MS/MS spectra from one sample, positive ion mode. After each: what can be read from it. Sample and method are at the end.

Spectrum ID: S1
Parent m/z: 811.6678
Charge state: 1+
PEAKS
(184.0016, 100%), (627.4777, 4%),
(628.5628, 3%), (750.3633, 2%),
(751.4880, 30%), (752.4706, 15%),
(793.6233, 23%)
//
The ion is C47H92N2O6P+. This scan alone may not settle the call. Observed at 22.5 min.

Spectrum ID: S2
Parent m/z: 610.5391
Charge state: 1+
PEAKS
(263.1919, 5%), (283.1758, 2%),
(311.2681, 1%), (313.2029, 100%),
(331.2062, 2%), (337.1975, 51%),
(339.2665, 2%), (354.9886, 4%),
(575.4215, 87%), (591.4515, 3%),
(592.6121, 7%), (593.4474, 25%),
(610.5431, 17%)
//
The ion is C37H72NO5+. This scan alone may not settle the call. Much of the strong signal is not assigned to this ion. Observed at 22.3 min.

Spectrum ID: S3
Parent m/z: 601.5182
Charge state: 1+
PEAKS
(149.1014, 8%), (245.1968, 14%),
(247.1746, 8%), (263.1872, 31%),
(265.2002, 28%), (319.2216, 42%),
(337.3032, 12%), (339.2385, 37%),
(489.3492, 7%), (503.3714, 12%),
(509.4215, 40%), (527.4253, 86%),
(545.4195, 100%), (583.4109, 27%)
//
Ion formula probably C39H69O4+. Much of the strong signal is not assigned to this ion. Observed at 22.4 min.

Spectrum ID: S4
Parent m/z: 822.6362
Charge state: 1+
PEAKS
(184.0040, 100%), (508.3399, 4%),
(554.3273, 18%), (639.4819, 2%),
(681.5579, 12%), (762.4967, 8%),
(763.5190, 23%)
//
Ion formula probably C48H89NO7P+. This scan alone may not settle the call. Observed at 22.4 min.

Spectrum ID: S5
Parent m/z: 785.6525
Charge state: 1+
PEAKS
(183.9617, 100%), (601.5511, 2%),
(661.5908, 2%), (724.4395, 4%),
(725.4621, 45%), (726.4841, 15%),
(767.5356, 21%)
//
Ion formula probably C45H90N2O6P+. Much of the strong signal is not assigned to this ion. Observed at 22.5 min.

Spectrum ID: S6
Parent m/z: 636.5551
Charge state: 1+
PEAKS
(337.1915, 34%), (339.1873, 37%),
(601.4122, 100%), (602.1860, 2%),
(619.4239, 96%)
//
The ion is C39H74NO5+. This scan alone may not settle the call. Much of the strong signal is not assigned to this ion. Observed at 22.4 min.

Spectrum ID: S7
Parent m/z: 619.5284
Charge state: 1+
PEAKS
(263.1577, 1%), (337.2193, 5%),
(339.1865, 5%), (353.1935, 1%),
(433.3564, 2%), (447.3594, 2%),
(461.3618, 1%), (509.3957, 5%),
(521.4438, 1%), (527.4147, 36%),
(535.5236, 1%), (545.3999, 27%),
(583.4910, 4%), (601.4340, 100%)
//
The ion is C39H71O5+. This scan alone may not settle the call. Much of the strong signal is not assigned to this ion. Observed at 22.5 min.

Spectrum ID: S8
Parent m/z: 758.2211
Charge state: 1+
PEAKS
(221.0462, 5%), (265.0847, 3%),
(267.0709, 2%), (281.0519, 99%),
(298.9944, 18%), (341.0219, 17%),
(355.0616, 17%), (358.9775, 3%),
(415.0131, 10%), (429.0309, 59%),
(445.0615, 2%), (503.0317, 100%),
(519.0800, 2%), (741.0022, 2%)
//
Likely siloxane background ion. This scan alone may not settle the call. Estimated probability 0.90. Observed at 22.6 min.

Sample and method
Organism: Homo sapiens
MS platform: LTQ Velos ETD
Preparation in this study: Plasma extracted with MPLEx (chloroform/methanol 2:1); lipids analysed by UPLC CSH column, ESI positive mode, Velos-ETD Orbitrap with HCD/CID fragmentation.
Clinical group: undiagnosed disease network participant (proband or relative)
Method: LC-MS/MS lipidomics, positive mode
Material: blood plasma
Project: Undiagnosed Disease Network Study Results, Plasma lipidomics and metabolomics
